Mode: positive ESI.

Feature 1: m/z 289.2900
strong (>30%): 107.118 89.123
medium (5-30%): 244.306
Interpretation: Tentative composition C17H38NO2+. What was isolated is the M+1 isotope of that ion. Eluted at 11.1 min.

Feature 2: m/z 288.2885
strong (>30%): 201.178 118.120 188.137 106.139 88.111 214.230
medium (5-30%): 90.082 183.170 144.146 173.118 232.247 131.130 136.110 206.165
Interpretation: Tentative composition C17H38NO2+. A better scan would help confirm this. Some main peaks are unassigned, so the spectrum may be mixed. Eluted at 11.3 min.

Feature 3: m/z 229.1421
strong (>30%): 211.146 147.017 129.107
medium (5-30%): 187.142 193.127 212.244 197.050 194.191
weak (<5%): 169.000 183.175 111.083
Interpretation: Tentative composition C12H21O4+. A better scan would help confirm this. Some main peaks are unassigned, so the spectrum may be mixed. Eluted at 11.1 min.

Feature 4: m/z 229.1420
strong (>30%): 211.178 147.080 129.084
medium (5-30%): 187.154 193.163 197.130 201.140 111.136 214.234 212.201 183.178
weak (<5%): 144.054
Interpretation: Tentative composition C12H21O4+. A better scan would help confirm this. Some main peaks are unassigned, so the spectrum may be mixed. Eluted at 11.0 min.

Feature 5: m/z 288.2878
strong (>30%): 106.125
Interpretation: Tentative composition C17H38NO2+. A better scan would help confirm this. Some main peaks are unassigned, so the spectrum may be mixed. Eluted at 11.1 min.

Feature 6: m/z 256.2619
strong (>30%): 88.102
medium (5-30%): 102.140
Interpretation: The ion is C16H34NO+. A better scan would help confirm this. Some main peaks are unassigned, so the spectrum may be mixed. Eluted at 11.1 min.

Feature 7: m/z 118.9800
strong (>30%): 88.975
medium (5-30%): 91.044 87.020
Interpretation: Likely inorganic or metal-containing ion. A better scan would help confirm this. Eluted at 11.0 min.

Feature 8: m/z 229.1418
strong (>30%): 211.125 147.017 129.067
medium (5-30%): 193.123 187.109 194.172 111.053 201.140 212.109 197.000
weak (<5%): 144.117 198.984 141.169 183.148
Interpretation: Tentative composition C12H21O4+. A better scan would help confirm this. Some main peaks are unassigned, so the spectrum may be mixed. Eluted at 11.1 min.

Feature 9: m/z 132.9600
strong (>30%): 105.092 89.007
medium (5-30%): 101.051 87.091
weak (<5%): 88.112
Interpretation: Likely inorganic or metal-containing ion. A better scan would help confirm this. Eluted at 11.0 min.

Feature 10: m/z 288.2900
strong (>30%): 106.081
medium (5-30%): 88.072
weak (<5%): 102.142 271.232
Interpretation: Tentative composition C17H38NO2+. Some main peaks are unassigned, so the spectrum may be mixed. Eluted at 11.2 min.

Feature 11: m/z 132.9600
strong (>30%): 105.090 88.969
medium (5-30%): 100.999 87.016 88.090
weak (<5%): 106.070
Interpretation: Likely inorganic or metal-containing ion. A better scan would help confirm this. Eluted at 11.0 min.

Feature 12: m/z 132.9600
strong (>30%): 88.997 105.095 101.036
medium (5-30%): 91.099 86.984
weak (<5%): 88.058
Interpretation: Likely inorganic or metal-containing ion. A better scan would help confirm this. Eluted at 11.2 min.

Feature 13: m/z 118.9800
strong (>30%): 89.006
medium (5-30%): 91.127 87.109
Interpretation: Likely inorganic or metal-containing ion. A better scan would help confirm this. Eluted at 11.0 min.

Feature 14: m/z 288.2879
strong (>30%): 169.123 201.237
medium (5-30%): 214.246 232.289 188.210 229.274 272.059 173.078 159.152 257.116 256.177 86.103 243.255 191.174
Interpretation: Tentative composition C17H38NO2+. A better scan would help confirm this. Some main peaks are unassigned, so the spectrum may be mixed. Eluted at 11.1 min.

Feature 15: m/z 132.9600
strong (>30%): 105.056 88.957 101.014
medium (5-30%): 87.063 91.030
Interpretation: Likely inorganic or metal-containing ion. A better scan would help confirm this. Eluted at 11.2 min.

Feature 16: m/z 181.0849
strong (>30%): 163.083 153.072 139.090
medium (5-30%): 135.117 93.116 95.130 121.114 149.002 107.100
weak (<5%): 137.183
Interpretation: Tentative composition C10H13O3+. A better scan would help confirm this. Some main peaks are unassigned, so the spectrum may be mixed. Eluted at 11.2 min.

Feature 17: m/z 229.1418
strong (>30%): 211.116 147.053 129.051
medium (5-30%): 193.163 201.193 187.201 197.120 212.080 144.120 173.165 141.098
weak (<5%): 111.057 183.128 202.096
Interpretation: Tentative composition C12H21O4+. A better scan would help confirm this. Some main peaks are unassigned, so the spectrum may be mixed. Eluted at 11.0 min.

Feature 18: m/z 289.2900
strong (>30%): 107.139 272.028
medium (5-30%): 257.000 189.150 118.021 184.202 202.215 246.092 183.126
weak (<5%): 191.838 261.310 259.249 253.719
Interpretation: Tentative composition C17H38NO2+. What was isolated is the M+1 isotope of that ion. Eluted at 11.2 min.

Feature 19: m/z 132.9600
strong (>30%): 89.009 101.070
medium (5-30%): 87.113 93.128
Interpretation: Likely inorganic or metal-containing ion. A better scan would help confirm this. Eluted at 11.1 min.

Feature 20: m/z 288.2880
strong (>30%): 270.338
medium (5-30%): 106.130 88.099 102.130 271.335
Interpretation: Tentative composition C17H38NO2+. A better scan would help confirm this. Some main peaks are unassigned, so the spectrum may be mixed. Eluted at 11.2 min.

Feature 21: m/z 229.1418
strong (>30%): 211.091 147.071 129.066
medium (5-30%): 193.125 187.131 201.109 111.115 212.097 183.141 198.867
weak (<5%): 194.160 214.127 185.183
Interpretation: Tentative composition C12H21O4+. A better scan would help confirm this. Some main peaks are unassigned, so the spectrum may be mixed. Eluted at 11.1 min.

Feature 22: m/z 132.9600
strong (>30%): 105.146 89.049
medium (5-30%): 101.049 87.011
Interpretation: Likely inorganic or metal-containing ion. A better scan would help confirm this. Eluted at 11.1 min.

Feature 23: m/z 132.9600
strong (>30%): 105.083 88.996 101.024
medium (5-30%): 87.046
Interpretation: Likely inorganic or metal-containing ion. A better scan would help confirm this. Eluted at 11.1 min.

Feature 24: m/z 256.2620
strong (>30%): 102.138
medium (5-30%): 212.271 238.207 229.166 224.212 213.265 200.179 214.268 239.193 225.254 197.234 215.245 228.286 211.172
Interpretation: Tentative composition C16H34NO+. A better scan would help confirm this. Some main peaks are unassigned, so the spectrum may be mixed. Eluted at 11.1 min.

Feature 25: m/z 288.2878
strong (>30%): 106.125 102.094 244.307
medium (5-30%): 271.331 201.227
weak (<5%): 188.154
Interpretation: Tentative composition C17H38NO2+. A better scan would help confirm this. Some main peaks are unassigned, so the spectrum may be mixed. Eluted at 11.2 min.

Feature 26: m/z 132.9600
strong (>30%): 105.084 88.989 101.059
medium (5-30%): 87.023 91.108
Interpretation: Likely inorganic or metal-containing ion. A better scan would help confirm this. Eluted at 11.2 min.

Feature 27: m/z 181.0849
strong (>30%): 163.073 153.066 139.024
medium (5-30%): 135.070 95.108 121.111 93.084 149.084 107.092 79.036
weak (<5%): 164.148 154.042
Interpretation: Tentative composition C10H13O3+. A better scan would help confirm this. Some main peaks are unassigned, so the spectrum may be mixed. Eluted at 11.3 min.

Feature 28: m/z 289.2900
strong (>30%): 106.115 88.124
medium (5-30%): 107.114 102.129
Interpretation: Tentative composition C17H38NO2+. What was isolated is the M+1 isotope of that ion. Eluted at 11.2 min.

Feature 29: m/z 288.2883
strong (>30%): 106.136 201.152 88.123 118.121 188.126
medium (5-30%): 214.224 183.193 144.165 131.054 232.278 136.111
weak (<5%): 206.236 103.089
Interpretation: Tentative composition C17H38NO2+. A better scan would help confirm this. Some main peaks are unassigned, so the spectrum may be mixed. Eluted at 11.2 min.

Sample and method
Organism: Homo sapiens
Mass spectrometer: LTQ Orbitrap Velos (Thermo Scientific)
Material: maternal plasma
Title: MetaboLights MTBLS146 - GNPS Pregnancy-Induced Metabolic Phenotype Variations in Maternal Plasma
